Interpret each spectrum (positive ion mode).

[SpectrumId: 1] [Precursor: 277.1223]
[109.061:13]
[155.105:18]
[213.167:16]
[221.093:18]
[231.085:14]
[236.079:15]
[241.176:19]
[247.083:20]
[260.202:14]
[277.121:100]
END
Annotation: Ion formula probably C19H17O2+. This scan alone may not settle the call. Some main peaks are unassigned, so the spectrum may be mixed. Elutes at 3.5 min.

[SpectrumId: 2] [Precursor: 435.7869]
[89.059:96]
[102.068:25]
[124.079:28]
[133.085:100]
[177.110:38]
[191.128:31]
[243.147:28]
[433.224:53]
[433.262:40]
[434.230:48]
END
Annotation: Low-mass fragments fit 89.059 C4H9O2+. Possible markers: 89.059 (polyethylene glycol unit). Formula: undetermined. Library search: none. Elutes at 3.5 min.

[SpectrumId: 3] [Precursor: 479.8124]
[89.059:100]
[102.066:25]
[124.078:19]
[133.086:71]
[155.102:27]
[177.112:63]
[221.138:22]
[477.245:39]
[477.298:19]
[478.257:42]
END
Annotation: Low-mass fragments fit 102.066 C3H8N3O+, 89.059 C4H9O2+. Possible markers: 89.059 (polyethylene glycol unit). Formula: undetermined. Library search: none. Elutes at 3.6 min.

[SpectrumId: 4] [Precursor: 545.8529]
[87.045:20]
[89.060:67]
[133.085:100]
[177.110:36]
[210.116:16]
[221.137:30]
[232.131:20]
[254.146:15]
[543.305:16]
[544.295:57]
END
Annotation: Low-mass fragments fit 89.060 C4H9O2+. Possible markers: 89.060 (polyethylene glycol unit). Formula: undetermined. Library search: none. Elutes at 3.7 min.

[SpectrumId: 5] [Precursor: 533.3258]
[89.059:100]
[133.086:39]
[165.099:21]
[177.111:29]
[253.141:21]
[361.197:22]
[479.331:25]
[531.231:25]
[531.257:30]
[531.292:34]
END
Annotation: Low-mass fragments fit 89.059 C4H9O2+. Possible markers: 89.059 (polyethylene glycol unit). Formula: undetermined. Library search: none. Elutes at 3.8 min.

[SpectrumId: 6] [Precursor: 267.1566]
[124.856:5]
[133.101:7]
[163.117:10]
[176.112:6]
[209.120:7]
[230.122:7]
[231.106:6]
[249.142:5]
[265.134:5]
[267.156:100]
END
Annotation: Ion formula probably C13H24NaO4+. This spectrum alone may not be enough to confirm it. Elutes at 4.0 min.

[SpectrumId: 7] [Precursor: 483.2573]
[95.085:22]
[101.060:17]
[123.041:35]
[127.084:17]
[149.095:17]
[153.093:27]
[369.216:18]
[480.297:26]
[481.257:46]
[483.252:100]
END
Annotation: Low-mass fragments fit 101.060 C5H9O2+, 95.085 C7H11+. Formula: undetermined. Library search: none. Elutes at 4.1 min.

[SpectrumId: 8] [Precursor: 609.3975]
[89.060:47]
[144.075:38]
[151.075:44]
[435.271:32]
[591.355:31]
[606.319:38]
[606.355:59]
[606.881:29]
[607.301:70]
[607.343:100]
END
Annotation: Ion formula probably C34H57O9+. This scan alone may not settle the call. Some main peaks are unassigned, so the spectrum may be mixed. Elutes at 4.3 min.

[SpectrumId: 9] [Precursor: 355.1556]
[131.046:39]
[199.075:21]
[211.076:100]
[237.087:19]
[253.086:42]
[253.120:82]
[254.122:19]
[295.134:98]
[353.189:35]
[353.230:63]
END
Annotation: Neutral losses: C2H4O2 to 295.134. Formula: undetermined. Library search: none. Elutes at 4.4 min.

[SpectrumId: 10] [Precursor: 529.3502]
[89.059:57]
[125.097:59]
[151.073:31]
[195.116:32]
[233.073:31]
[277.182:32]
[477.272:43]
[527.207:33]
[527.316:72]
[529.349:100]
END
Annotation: Low-mass fragments fit 125.097 C8H13O+. Formula: undetermined. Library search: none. Elutes at 4.5 min.

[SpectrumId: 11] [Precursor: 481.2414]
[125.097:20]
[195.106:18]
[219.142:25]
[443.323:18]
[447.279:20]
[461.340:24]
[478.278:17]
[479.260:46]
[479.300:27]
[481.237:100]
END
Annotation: Low-mass fragments fit 125.097 C8H13O+. Formula: undetermined. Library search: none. Elutes at 4.6 min.

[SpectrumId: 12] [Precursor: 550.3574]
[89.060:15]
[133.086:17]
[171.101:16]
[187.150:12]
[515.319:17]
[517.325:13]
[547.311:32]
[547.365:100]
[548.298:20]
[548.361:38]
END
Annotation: Ion formula probably C27H52NO10+. Another ion of the same compound would help confirm this. Elutes at 4.7 min.

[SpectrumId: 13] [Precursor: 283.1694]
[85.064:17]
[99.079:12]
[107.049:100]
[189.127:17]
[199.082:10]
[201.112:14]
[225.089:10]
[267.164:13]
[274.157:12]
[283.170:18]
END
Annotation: Ion formula probably C19H23O2+. Elutes at 5.0 min.
Peaks: 85.064 = C5H9O+; 107.049 = C7H7O+; 189.127 = C13H17O+ loss of C6H6O; 283.170 = precursor

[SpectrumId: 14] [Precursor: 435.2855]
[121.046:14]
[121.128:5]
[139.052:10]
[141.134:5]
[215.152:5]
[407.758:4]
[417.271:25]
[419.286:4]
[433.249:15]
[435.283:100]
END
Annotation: Ion formula probably C24H39N2O5+. This scan alone may not settle the call. Elutes at 5.1 min.

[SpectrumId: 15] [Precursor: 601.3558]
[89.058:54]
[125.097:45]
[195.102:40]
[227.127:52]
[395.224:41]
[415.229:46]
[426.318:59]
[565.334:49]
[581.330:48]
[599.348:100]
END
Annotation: Ion formula probably C27H49N6O9+. This spectrum alone may not be enough to confirm it. Elutes at 5.3 min.
Peaks: 125.097 = C8H13O+; 195.102 = C11H15O3+; 227.127 = C12H19O4+; 395.224 = C14H31N6O7+; 415.229 = C17H31N6O6+; 426.318 = C19H44N3O7+; 565.334 = C27H45N6O7+ loss of 2 H2O
